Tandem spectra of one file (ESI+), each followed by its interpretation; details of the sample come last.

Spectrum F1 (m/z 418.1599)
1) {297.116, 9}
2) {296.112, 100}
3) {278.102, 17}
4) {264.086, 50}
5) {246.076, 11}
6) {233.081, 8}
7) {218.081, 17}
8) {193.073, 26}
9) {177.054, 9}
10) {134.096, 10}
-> Ion formula probably C20H24N3O7+. Confidence 0.61. Observed at 0.5 min.
Peak formulas, by exact mass: 134.096: C9H12N+; 177.054: C10H9O3+; 193.073: C10H11NO3+•; 218.081: C12H12NO3+; 233.081: C13H13O4+ (C7H11N3O3 lost); 246.076: C13H12NO4+ (C7H12N2O3 lost); 264.086: C13H14NO5+ (C7H10N2O2 lost); 278.102: C14H16NO5+ (C6H8N2O2 lost); 296.112: C14H18NO6+ (C6H6N2O lost)

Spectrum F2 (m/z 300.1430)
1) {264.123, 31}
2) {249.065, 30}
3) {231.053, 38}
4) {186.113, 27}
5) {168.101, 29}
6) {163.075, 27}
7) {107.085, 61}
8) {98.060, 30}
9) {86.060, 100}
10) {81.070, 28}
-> Ion formula probably C14H22NO6+. Confidence 0.84. Observed at 0.7 min.
Peak formulas, by exact mass: 81.070: C6H9+; 86.060: C4H8NO+; 98.060: C5H8NO+; 107.085: C8H11+ (C6H11NO6 lost); 163.075: C10H11O2+ (C4H11NO4 lost); 168.101: C9H14NO2+ (C5H8O4 lost); 186.113: C9H16NO3+ (C5H6O3 lost); 264.123: C14H18NO4+ (2 H2O lost)

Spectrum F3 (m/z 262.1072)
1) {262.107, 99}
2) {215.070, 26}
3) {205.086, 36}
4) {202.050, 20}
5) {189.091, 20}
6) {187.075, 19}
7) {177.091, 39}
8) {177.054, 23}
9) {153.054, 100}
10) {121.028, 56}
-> Ion C14H16NO4+, likely [M+H]+ of C14H15NO4; structure open. Confidence 0.81. Observed at 1.0 min.
Peak formulas, by exact mass: 121.028: C7H5O2+ (C7H11NO2 lost); 153.054: C8H9O3+ (C6H7NO lost); 177.054: C10H9O3+ (C4H7NO lost); 177.091: C11H13O2+ (C3H3NO2 lost); 187.075: C12H11O2+ (C2H5NO2 lost); 189.091: C12H13O2+ (C2H3NO2 lost); 202.050: C11H8NO3+ (C3H8O lost); 205.086: C12H13O3+ (C2H3NO lost); 215.070: C13H11O3+ (CH5NO lost); 262.107: C14H16NO4+ (precursor)

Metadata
Sample origin: Alternaria
MS platform: Q Exactive
Extract: ethyl acetate
Method: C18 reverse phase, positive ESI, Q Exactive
Material: fungal culture extract
Time: 3 weeks
Data set: Chemical and Genetic Fungal Diversity
Accession: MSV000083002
